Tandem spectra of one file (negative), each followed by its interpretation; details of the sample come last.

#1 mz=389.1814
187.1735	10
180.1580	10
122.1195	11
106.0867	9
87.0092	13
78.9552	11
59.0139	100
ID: Tentative composition C18H29O9-. Estimated probability 0.59. The spectrum may be mixed. Eluted at 2.6 min. CE 30.
Assigned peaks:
  87.0092 C3H3O3-
  59.0139 C2H3O2-

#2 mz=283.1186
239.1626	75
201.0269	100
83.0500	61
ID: Tentative composition C14H19O6-. A better scan would help confirm this. The spectrum may be mixed. Eluted at 2.6 min. CE 30.

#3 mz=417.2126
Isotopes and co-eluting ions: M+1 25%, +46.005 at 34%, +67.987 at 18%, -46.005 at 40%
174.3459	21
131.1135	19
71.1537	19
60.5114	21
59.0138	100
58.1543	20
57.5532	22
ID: Composition C20H33O9-; not identified further. A better scan would help confirm this. Much of the strong signal is not assigned to this ion. Eluted at 2.6 min. CE 30.

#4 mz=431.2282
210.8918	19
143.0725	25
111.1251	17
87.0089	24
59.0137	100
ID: Composition C21H35O9-; not identified further. A better scan would help confirm this. Estimated probability 0.98. The spectrum may be mixed. Eluted at 2.6 min. CE 30.
Assigned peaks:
  87.0089 C3H3O3-
  59.0137 C2H3O2-

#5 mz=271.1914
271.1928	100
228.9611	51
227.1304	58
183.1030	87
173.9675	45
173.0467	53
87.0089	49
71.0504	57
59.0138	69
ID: Tentative composition C15H27O4-. Estimated probability 0.69. The spectrum may be mixed. Eluted at 2.6 min. CE 30.
Assigned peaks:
  271.1928 precursor
  183.1030 C10H15O3-
  87.0089 C3H3O3-
  71.0504 C4H7O-
  59.0138 C2H3O2-

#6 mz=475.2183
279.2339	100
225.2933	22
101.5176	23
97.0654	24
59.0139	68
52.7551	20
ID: Tentative composition C22H35O11-. This ion alone may not settle the call. The spectrum may be mixed. Eluted at 2.6 min. CE 30.

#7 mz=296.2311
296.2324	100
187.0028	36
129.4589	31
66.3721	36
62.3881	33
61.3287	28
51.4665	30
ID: Tentative composition C18H31O3-. The selected precursor is its M+1 isotope peak. Eluted at 2.6 min. CE 30.

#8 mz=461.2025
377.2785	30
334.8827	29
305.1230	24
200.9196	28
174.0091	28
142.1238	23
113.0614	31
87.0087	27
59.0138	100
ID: Composition C21H33O11-; not identified further. A better scan would help confirm this. The spectrum may be mixed. Eluted at 2.6 min. CE 30.

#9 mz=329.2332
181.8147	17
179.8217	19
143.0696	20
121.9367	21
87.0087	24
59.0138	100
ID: Unassigned. The spectrum may be mixed. Eluted at 2.6 min. CE 30.

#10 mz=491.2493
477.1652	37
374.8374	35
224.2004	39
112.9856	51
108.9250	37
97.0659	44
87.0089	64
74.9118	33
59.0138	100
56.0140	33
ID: Tentative composition C23H39O11-. A better scan would help confirm this. Much of the strong signal is not assigned to this ion. The spectrum may be mixed. Eluted at 2.6 min. CE 30.

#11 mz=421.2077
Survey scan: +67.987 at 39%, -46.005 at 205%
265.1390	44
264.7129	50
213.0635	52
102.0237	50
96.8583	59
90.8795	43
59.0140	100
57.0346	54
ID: Tentative composition C19H33O10-. A better scan would help confirm this. Much of the strong signal is not assigned to this ion. Eluted at 2.6 min. CE 30.

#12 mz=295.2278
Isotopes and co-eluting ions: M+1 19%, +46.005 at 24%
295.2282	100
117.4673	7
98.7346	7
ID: Tentative composition C18H31O3-. A better scan would help confirm this. Eluted at 2.6 min. CE 30.

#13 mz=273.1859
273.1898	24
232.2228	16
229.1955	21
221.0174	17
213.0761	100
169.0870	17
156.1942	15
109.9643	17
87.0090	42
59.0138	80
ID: Not annotated. The spectrum may be mixed. Eluted at 2.6 min. CE 30.

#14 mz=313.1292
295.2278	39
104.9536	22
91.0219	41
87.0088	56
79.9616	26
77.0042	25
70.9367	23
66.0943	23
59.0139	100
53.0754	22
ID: Tentative composition C15H21O7-. A better scan would help confirm this. The spectrum may be mixed. Eluted at 2.6 min. CE 30.

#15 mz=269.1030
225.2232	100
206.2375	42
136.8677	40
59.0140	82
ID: Tentative composition C13H17O6-. A better scan would help confirm this. The spectrum may be mixed. Eluted at 2.6 min. CE 30.

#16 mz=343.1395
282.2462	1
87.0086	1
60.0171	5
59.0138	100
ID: Tentative composition C16H23O8-. A better scan would help confirm this. Estimated probability 0.83. The spectrum may be mixed. Eluted at 2.6 min. CE 30.
Assigned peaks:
  59.0138 C2H3O2-

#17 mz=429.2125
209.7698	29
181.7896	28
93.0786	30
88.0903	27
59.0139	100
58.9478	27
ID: Tentative composition C21H33O9-. A better scan would help confirm this. Estimated probability 0.83. The spectrum may be mixed. Eluted at 2.6 min. CE 30.
Assigned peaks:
  59.0139 C2H3O2-

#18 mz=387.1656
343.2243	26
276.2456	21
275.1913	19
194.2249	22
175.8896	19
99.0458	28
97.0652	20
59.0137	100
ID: Tentative composition C18H27O9-. Estimated probability 0.65. The spectrum may be mixed. Eluted at 2.6 min. CE 30.
Assigned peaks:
  99.0458 C5H7O2-
  97.0652 C6H9O-
  59.0137 C2H3O2-

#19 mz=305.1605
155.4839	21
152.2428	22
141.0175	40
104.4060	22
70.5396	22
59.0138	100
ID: Tentative composition C14H25O7-. A better scan would help confirm this. The spectrum may be mixed. Eluted at 2.6 min. CE 30.

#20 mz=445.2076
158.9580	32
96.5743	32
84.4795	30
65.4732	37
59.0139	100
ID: Tentative composition C21H33O10-. A better scan would help confirm this. Much of the strong signal is not assigned to this ion. The spectrum may be mixed. Eluted at 2.6 min. CE 30.

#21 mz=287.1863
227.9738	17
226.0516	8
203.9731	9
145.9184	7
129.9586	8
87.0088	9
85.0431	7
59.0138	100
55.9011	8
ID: C15H27O5-; most likely C15H28O5 as [M-H]-. No structure assigned. A better scan would help confirm this. Estimated probability 0.70. The spectrum may be mixed. Eluted at 2.6 min. CE 30.
Assigned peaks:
  87.0088 C3H3O3-
  59.0138 C2H3O2-

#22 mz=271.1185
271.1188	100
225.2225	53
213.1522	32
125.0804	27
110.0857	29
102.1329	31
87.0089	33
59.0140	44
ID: Composition C13H19O6-; not identified further. A better scan would help confirm this. The spectrum may be mixed. Eluted at 2.7 min. CE 30.

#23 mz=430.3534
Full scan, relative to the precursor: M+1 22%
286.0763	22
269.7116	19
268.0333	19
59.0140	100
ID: Tentative composition C24H48NO5-. Estimated probability 0.53. Eluted at 2.7 min. CE 30.
Assigned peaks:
  59.0140 C2H3O2-

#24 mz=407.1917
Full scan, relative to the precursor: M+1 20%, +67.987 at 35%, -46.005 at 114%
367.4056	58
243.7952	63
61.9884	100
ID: Tentative composition C18H31O10-. A better scan would help confirm this. Much of the strong signal is not assigned to this ion. Eluted at 2.7 min. CE 30.

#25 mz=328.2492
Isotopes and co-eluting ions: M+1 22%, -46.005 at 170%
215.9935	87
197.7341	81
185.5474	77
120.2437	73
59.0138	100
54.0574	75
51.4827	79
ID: Tentative composition C18H34NO4-. Much of the strong signal is not assigned to this ion. Eluted at 2.7 min. CE 30.

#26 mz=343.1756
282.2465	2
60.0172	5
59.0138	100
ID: Composition C17H27O7-; not identified further. A better scan would help confirm this. Estimated probability 0.94. The spectrum may be mixed. Eluted at 2.7 min. CE 30.
Assigned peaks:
  59.0138 C2H3O2-

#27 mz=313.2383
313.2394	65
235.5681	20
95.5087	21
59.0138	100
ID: Composition C18H33O4-; not identified further. A better scan would help confirm this. Estimated probability 0.92. The spectrum may be mixed. Eluted at 2.7 min. CE 30.
Assigned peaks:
  313.2394 precursor
  59.0138 C2H3O2-

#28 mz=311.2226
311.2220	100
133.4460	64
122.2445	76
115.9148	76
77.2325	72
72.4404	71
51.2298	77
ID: Tentative composition C18H31O4-. A better scan would help confirm this. The spectrum may be mixed. Eluted at 2.7 min. CE 30.

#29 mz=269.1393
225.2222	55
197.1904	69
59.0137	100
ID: Composition C14H21O5-; not identified further. A better scan would help confirm this. The spectrum may be mixed. Eluted at 2.7 min. CE 30.

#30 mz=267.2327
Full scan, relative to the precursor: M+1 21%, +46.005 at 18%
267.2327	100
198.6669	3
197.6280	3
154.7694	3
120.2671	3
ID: Composition C17H31O2-; not identified further. A better scan would help confirm this. Eluted at 2.7 min. CE 30.

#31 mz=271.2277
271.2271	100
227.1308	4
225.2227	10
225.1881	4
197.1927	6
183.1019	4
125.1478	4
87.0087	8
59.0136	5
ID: Tentative composition C16H31O3-. Estimated probability 0.65. The spectrum may be mixed. Eluted at 2.7 min. CE 30.
Assigned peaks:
  271.2271 precursor
  225.2227 C15H29O-
  87.0087 C3H3O3-
  59.0136 C2H3O2-

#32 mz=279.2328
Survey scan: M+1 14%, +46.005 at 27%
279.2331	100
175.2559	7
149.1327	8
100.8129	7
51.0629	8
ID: Tentative composition C18H31O2-. A better scan would help confirm this. Eluted at 2.7 min. CE 30.

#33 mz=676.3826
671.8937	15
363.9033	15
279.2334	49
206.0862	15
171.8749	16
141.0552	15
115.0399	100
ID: Formula candidates: C33H59NO11P- 0.62. The first would be C33H60NO11P as [M-H]-. If C33H59NO11P-: fragments: 279.2334 C18H31O2-, 141.0552 C7H9O3-, 115.0399 C5H7O3-. Eluted at 2.7 min. CE 30.

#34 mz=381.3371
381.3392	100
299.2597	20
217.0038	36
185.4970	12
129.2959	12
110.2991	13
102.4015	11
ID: Tentative composition C24H45O3-. The spectrum may be mixed. Eluted at 2.7 min. CE 30.

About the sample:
Mass spectrometer: Thermo Orbitrap ID-X Tribrid
Study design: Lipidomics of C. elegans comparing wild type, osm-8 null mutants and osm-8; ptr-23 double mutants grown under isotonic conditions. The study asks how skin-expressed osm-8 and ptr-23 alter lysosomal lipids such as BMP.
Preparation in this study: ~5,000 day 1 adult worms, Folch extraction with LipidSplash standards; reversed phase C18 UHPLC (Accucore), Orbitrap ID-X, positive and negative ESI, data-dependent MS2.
Method: negative mode lipidomics, C18
Run type: pooled QC
This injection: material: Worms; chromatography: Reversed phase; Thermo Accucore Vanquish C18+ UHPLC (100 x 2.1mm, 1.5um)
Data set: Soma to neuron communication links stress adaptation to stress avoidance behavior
